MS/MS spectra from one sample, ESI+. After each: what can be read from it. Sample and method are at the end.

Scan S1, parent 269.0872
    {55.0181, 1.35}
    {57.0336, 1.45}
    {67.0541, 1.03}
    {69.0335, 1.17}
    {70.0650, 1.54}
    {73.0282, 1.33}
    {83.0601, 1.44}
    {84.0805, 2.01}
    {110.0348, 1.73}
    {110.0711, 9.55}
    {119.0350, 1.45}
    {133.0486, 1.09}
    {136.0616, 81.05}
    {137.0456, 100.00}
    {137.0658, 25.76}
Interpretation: Likely Inosine, O=c1nc[nH]c2c1ncn2C1OC(CO)C(O)C1O (C10H12N4O5, [M+H]+). Observed at 92 s.

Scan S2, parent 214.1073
    {55.0179, 5.80} = C3H3O+
    {55.0541, 1.98}
    {70.0650, 52.05} = C4H8N+
    {72.0806, 6.36} = C4H10N+
    {73.0281, 3.86}
    {84.0802, 2.21}
    {95.0487, 1.80}
    {95.0858, 2.44}
    {101.0232, 14.86} = C4H5O3+
    {114.0547, 5.71} = C5H8NO2+
    {116.0704, 24.28} = C5H10NO2+ (loss of C5H6O2)
    {124.0754, 8.37} = C7H10NO+ (loss of C3H6O3)
    {152.0705, 6.85} = C8H10NO2+ (loss of C2H6O2)
    {170.0811, 19.56} = C8H12NO3+ (loss of C2H4O)
    {198.0757, 100.00} = C9H12NO4+ (loss of CH4)
Interpretation: Best ion formula, uncertain: C10H16NO4+. Estimated probability 0.66. Observed at 162 s.

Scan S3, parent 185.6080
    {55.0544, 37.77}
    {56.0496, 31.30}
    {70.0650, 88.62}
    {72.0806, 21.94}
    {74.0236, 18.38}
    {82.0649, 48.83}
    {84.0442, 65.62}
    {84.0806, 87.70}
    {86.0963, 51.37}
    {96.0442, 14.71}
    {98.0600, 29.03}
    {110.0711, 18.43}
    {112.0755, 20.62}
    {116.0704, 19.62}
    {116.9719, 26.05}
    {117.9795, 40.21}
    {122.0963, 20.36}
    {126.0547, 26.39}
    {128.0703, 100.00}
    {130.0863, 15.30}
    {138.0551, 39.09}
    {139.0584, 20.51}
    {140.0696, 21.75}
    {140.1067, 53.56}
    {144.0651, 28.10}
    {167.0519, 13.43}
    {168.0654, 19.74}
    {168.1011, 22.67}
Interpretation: No formula scored well. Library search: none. Observed at 63 s.

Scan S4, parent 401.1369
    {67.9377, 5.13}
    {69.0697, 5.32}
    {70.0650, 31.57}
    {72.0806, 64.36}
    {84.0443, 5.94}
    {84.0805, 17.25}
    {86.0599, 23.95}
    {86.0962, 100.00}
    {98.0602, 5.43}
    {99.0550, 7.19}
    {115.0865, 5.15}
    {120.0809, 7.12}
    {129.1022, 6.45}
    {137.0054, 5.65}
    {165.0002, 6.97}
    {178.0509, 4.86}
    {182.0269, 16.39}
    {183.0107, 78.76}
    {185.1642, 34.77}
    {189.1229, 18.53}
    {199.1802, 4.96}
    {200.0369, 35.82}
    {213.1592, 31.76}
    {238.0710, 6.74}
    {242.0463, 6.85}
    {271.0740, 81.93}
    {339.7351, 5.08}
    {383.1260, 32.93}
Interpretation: Mass differences fit H2O to 383.1260. Tentative formulas, best first: C17H25N2O7S+ 0.84. The first would be C17H24N2O7S as [M+H]+. If C17H25N2O7S+: fragments: 383.1260 C17H23N2O6S+, 271.0740 C11H15N2O4S+, 238.0710 C11H12NO5+, 213.1592 C11H21N2O2+, 200.0369 C8H10NO3S+, 189.1229 C8H17N2O3+, 185.1642 C10H21N2O+, 183.0107 C8H7O3S+, 182.0269 C8H8NO2S+, 165.0002 C8H5O2S+, 137.0054 C7H5OS+, 129.1022 C6H13N2O+, 120.0809 C8H10N+, 115.0865 C5H11N2O+, 99.0550 C4H7N2O+, 98.0602 C5H8NO+, 86.0962 C5H12N+, 86.0599 C4H8NO+, 84.0805 C5H10N+, 84.0443 C4H6NO+, 72.0806 C4H10N+, 70.0650 C4H8N+, 69.0697 C5H9+. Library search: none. Observed at 241 s.

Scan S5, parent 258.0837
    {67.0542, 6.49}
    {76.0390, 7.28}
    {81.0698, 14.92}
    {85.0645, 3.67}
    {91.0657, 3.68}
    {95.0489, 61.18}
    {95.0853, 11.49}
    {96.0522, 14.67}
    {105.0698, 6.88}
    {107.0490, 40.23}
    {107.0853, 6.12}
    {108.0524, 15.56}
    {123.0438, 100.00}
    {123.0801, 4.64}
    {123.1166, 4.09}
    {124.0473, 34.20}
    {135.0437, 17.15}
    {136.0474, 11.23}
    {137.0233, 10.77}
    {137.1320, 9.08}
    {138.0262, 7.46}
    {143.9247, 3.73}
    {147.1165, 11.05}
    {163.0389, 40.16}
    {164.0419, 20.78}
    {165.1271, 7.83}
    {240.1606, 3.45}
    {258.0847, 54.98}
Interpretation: By mass alone: 123.0438 C7H7O2+, 107.0853 C8H11+, 107.0490 C7H7O+, 105.0698 C8H9+, 95.0853 C7H11+, 95.0489 C6H7O+, 81.0698 C6H9+, 76.0390 C2H6NO2+, 67.0542 C5H7+. No formula scored well. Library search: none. Observed at 285 s.

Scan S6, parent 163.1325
    {55.0180, 16.91} = C3H3O+
    {55.0544, 37.58} = C4H7+
    {56.0821, 9.18}
    {57.0700, 100.00} = C4H9+
    {79.0539, 17.25} = C6H7+ (loss of C2H12O3)
    {81.0696, 19.37} = C6H9+ (loss of C2H10O3)
    {89.0594, 62.23} = C4H9O2+ (loss of C4H10O)
    {91.0539, 20.71}
    {93.0696, 41.56} = C7H9+ (loss of CH10O3)
    {95.0489, 11.20}
    {101.0957, 14.59} = C6H13O+ (loss of C2H6O2)
    {103.0540, 11.13}
    {107.0489, 29.89}
    {107.0698, 11.95} = C4H11O3+ (loss of C4H8)
    {107.0852, 31.98}
    {117.0524, 14.36}
    {119.0853, 17.56}
    {121.0644, 14.17}
    {121.1010, 25.07}
    {135.0439, 11.98}
    {135.1169, 19.01}
    {145.0473, 22.05}
    {145.1011, 27.75}
Interpretation: Likely formula C8H18O3 ([M+H]+, ion C8H19O3+). Estimated probability 0.82. Observed at 284 s.
Possible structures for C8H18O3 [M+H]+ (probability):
  CC(O)CCOCCC(C)O: 17%
  other: 83%

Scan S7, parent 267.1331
    {56.0495, 1.74}
    {60.0445, 4.59} = C2H6NO+
    {67.0541, 4.79} = C5H7+
    {69.0698, 2.06}
    {70.0650, 0.74}
    {72.0444, 0.96}
    {74.0235, 2.19}
    {84.0806, 62.79} = C5H10N+
    {85.0646, 5.71} = C5H9O+
    {86.0963, 5.62} = C5H12N+
    {95.0489, 0.96}
    {96.0441, 19.71} = C5H6NO+
    {102.0911, 2.01}
    {110.0960, 2.33}
    {113.0595, 1.27}
    {122.0710, 1.47}
    {126.0910, 9.14} = C7H12NO+
    {128.1068, 1.10}
    {130.0860, 23.11} = C6H12NO2+
    {136.0617, 3.57}
    {150.0548, 4.18} = C8H8NO2+
    {154.0855, 1.88}
    {164.1070, 0.96}
    {172.0963, 3.09} = C8H14NO3+ (loss of C5H5NO)
    {179.1173, 1.04}
    {180.1018, 1.06}
    {225.1228, 2.33}
    {267.1331, 100.00} = C13H19N2O4+ precursor
Interpretation: Likely formula C13H18N2O4 ([M+H]+, ion C13H19N2O4+). Class: Carboxylic acids and derivatives. Estimated probability 0.72. Observed at 65 s.
Possible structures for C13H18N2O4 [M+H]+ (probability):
  CC(=O)NC(CCCCn1ccc(=O)cc1)C(=O)O (in silico): 12%
  CC(=O)NC(CCCC[n+]1cccc(O)c1)C(=O)[O-] (in silico): 3%
  other: 85%

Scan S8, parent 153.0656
    {55.0152, 1.14}
    {55.0178, 2.20} = C3H3O+ (loss of C4H6N2O)
    {55.9344, 5.15}
    {65.0387, 1.57} = C5H5+ (loss of C2H4N2O2)
    {79.0539, 4.32} = C6H7+ (loss of CH2N2O2)
    {80.0492, 2.59} = C5H6N+ (loss of C2H3NO2)
    {90.9474, 4.77}
    {92.0492, 8.89} = C6H6N+ (loss of CH3NO2)
    {95.0488, 2.75} = C6H7O+ (loss of CH2N2O)
    {96.0439, 1.60} = C5H6NO+ (loss of C2H3NO)
    {107.0487, 2.82}
    {108.0440, 4.16} = C6H6NO+ (loss of CH3NO)
    {110.0346, 4.47}
    {110.0597, 6.99} = C6H8NO+ (loss of HNCO)
    {111.0433, 1.95} = C6H7O2+ (loss of CH2N2)
    {111.0550, 1.35} = C5H7N2O+ (loss of C2H2O)
    {125.0592, 1.62}
    {125.0708, 1.56} = C6H9N2O+ (loss of CO)
    {126.0545, 7.32} = C6H8NO2+ (loss of HCN)
    {134.9613, 1.40}
    {135.0546, 1.61} = C7H7N2O+ (loss of H2O)
    {136.0139, 3.02}
    {136.0392, 3.97} = C7H6NO2+ (loss of NH3)
    {153.0655, 100.00} = C7H9N2O2+ precursor
Interpretation: Likely N1-Methyl-2-pyridone-5-carboxamide, Cn1cc(C(N)=O)ccc1=O (C7H8N2O2, [M+H]+). Class: Pyridines and derivatives. Estimated probability 0.82. Observed at 109 s.
Possible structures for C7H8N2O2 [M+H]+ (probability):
  N1-Methyl-2-pyridone-5-carboxamide, Cn1cc(C(N)=O)ccc1=O: 82%
  other: 18%

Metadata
Organism: Mus musculus
Instrument: Q Exactive
Preparation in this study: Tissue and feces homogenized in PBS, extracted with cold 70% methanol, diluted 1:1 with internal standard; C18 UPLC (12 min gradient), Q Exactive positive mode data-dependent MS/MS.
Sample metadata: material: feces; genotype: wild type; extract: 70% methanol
Project: BAAT knockout mouse metabolome
Accession: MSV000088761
